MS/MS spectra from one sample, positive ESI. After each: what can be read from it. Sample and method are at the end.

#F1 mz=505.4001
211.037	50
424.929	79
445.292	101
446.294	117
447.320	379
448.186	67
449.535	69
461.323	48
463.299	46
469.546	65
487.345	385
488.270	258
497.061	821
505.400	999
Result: Ion formula probably C30H53N2O4+. This scan alone may not settle the call. It comes off at 1234 s.

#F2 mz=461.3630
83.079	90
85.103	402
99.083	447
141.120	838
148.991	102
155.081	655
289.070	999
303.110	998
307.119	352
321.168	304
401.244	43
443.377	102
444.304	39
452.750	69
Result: Composition C29H49O4+; not identified further. This scan alone may not settle the call. Much of the strong signal is not assigned to this ion. It comes off at 1242 s.

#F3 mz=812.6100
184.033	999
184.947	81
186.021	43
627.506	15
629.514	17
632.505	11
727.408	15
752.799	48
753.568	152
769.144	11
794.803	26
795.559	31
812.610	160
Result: Ion formula probably C46H85NO8P+. What was isolated is the M+2 isotope of that ion. It comes off at 1243 s.

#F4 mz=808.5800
146.982	505	C2H5NaO4P+
184.074	19
465.239	31
524.312	11
603.536	302
625.518	999
749.511	645	C41H75NaO8P+ (loss of C3H9N)
808.584	405	precursor
Result: Ion formula probably C44H84NNaO8P+. Class: Glycerophospholipids. It comes off at 1248 s.

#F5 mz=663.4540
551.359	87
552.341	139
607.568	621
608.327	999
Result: Composition C42H64O4P+; not identified further. This scan alone may not settle the call. Much of the strong signal is not assigned to this ion. It comes off at 1258 s.

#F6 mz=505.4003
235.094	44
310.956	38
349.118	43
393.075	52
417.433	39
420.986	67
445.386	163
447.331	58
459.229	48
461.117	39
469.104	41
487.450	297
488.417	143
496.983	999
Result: Ion formula probably C30H53N2O4+. This scan alone may not settle the call. Much of the strong signal is not assigned to this ion. It comes off at 1258 s.

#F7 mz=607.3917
383.142	24
439.205	243	C26H32O4P+ (loss of C12H24)
495.267	999	C30H40O4P+ (loss of C8H16)
551.330	258	C34H48O4P+ (loss of C4H8)
607.394	20	precursor
Result: Ion C38H56O4P+, likely [M+H]+ of C38H55O4P; structure open. It comes off at 1260 s.
Possible structures for C38H55O4P [M+H]+ (probability): 0.16 CC(C)(C)c1ccc(OP(=O)(Oc2ccc(C(C)(C)C)cc2C(C)(C)C)Oc2ccc(C(C)(C)C)cc2C(C)(C)C)cc1 (in silico); 0.04 (2-tert-butylphenyl) bis(2,4-ditert-butylphenyl) phosphate, CC(C)(C)c1ccc(OP(=O)(Oc2ccccc2C(C)(C)C)Oc2ccc(C(C)(C)C)cc2C(C)(C)C)c(C(C)(C)C)c1; 0.80 none of these

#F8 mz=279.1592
142.130	15
149.024	999	C8H5O3+ (loss of C8H18O)
153.824	15
227.943	14
269.055	12
279.158	30	precursor
Result: Ion C16H23O4+, likely [M+H]+ of C16H22O4; structure open. Class: Benzene and substituted derivatives. It comes off at 1275 s.
Possible structures for C16H22O4 [M+H]+ (probability): 0.34 Dibutyl phthalate, CCCCOC(=O)c1ccccc1C(=O)OCCCC; 0.05 Octyl hydrogen phthalate, CCCCCCCCOC(=O)c1ccccc1C(=O)O; 0.05 Diisobutyl phthalate, CC(C)COC(=O)c1ccccc1C(=O)OCC(C)C; 0.56 none of these

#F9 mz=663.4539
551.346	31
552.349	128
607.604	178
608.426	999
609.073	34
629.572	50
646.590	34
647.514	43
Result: Composition C42H64O4P+; not identified further. This scan alone may not settle the call. It comes off at 1281 s.

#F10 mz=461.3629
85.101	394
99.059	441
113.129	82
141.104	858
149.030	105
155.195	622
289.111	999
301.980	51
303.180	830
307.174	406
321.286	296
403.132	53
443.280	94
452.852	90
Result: Composition C29H49O4+; not identified further. This scan alone may not settle the call. Much of the strong signal is not assigned to this ion. It comes off at 1288 s.

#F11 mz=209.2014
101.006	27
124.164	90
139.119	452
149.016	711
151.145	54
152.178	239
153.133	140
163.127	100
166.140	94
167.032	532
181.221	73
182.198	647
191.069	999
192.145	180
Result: Composition C13H25N2+; not identified further. This scan alone may not settle the call. Much of the strong signal is not assigned to this ion. It comes off at 1293 s.

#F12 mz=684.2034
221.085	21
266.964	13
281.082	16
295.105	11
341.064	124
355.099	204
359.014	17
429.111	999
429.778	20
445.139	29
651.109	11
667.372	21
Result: Reads as siloxane background ion. This scan alone may not settle the call. It comes off at 1297 s.

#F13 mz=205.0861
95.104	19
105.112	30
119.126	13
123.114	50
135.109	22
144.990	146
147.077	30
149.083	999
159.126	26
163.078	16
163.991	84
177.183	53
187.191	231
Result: Ion formula probably C12H13O3+. This scan alone may not settle the call. Much of the strong signal is not assigned to this ion. It comes off at 1304 s.

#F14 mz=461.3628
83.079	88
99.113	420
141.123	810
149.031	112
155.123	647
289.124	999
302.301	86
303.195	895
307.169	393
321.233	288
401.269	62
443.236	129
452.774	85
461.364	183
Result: Composition C29H49O4+; not identified further. This scan alone may not settle the call. Much of the strong signal is not assigned to this ion. It comes off at 1322 s.

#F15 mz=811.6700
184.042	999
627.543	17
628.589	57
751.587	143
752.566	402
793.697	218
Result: Ion formula probably C47H92N2O6P+. This scan alone may not settle the call. It comes off at 1323 s.

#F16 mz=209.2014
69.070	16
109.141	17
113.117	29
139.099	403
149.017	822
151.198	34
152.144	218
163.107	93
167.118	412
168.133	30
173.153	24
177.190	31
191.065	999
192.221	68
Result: Composition C13H25N2+; not identified further. This scan alone may not settle the call. Much of the strong signal is not assigned to this ion. It comes off at 1325 s.

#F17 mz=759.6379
184.014	999
311.363	13
429.048	12
430.411	34
504.181	21
505.200	21
569.419	15
675.277	12
699.401	36
700.635	17
701.476	18
740.787	25
741.672	186
742.617	46	C43H85NO6P+ (loss of NH3)
Result: Likely the lipid PE-Cer 41:1;O2 (C43H87N2O6P, [M+H]+). This scan alone may not settle the call. It comes off at 1326 s.

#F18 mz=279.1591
107.148	13
149.024	999	C8H5O3+ (loss of C8H18O)
211.947	14
Result: Ion C16H23O4+, likely [M+H]+ of C16H22O4; structure open. It comes off at 1327 s.
Possible structures for C16H22O4 [M+H]+ (probability): 0.30 Diisobutyl phthalate, CC(C)COC(=O)c1ccccc1C(=O)OCC(C)C; 0.05 Dibutyl phthalate, CCCCOC(=O)c1ccccc1C(=O)OCCCC; 0.05 Octyl hydrogen phthalate, CCCCCCCCOC(=O)c1ccccc1C(=O)O; 0.60 none of these

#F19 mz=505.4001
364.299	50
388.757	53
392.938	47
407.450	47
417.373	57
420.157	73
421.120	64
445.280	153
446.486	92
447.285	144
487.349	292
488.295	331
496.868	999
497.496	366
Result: Ion formula probably C30H53N2O4+. This scan alone may not settle the call. Much of the strong signal is not assigned to this ion. It comes off at 1332 s.

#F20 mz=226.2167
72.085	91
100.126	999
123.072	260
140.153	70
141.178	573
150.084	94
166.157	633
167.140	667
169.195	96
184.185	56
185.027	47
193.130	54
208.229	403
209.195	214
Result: Ion formula probably C14H28NO+. Much of the strong signal is not assigned to this ion. It comes off at 1341 s.

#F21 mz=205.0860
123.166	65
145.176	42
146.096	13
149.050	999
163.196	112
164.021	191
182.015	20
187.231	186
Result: Ion formula probably C12H13O3+. This scan alone may not settle the call. Much of the strong signal is not assigned to this ion. It comes off at 1346 s.

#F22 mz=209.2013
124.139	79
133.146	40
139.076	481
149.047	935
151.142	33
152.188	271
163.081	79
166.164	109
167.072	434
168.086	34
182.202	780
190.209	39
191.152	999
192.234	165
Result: Composition C13H25N2+; not identified further. This scan alone may not settle the call. Much of the strong signal is not assigned to this ion. It comes off at 1347 s.

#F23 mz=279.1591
147.113	15
149.024	999	C8H5O3+ (loss of C8H18O)
165.990	15
232.053	12
279.158	42	precursor
Result: Ion C16H23O4+, likely [M+H]+ of C16H22O4; structure open. It comes off at 1358 s.
Possible structures for C16H22O4 [M+H]+ (probability): 0.34 Dibutyl phthalate, CCCCOC(=O)c1ccccc1C(=O)OCCCC; 0.05 Diisobutyl phthalate, CC(C)COC(=O)c1ccccc1C(=O)OCC(C)C; 0.05 Octyl hydrogen phthalate, CCCCCCCCOC(=O)c1ccccc1C(=O)O; 0.56 none of these

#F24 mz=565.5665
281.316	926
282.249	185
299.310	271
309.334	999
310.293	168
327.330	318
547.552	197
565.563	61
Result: Composition C36H73N2O2+; not identified further. This scan alone may not settle the call. Much of the strong signal is not assigned to this ion. It comes off at 1363 s.

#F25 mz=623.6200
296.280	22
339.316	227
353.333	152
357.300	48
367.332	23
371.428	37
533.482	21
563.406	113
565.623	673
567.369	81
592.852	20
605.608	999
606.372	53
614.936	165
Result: Reads as inorganic or metal-containing ion. This scan alone may not settle the call. It comes off at 1368 s.

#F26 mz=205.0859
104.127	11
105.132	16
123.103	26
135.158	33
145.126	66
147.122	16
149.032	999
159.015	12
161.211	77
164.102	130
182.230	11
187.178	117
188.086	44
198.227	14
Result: Composition C12H13O3+; not identified further. This scan alone may not settle the call. Much of the strong signal is not assigned to this ion. It comes off at 1382 s.

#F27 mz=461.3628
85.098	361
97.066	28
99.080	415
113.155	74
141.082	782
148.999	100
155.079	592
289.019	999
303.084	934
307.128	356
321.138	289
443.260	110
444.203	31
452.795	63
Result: Composition C29H49O4+; not identified further. This scan alone may not settle the call. Much of the strong signal is not assigned to this ion. It comes off at 1382 s.

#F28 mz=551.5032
95.085	309	C7H11+
97.101	104	C7H13+
109.101	237	C8H13+
111.117	53	C8H15+
123.117	144	C9H15+
125.133	21	C9H17+
137.133	71	C10H17+
151.148	29	C11H19+
165.164	14	C12H21+
211.206	38	C14H27O+
221.227	32	C16H29+
239.237	179	C16H31O+
267.269	14	C18H35O+
551.504	999	precursor
Result: Composition C35H67O4+; not identified further. It comes off at 1384 s.

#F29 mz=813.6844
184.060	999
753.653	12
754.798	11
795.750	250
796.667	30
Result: Ion formula probably C47H94N2O6P+. This scan alone may not settle the call. It comes off at 1391 s.

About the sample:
Mass spectrometer: LTQ Velos ETD
Sample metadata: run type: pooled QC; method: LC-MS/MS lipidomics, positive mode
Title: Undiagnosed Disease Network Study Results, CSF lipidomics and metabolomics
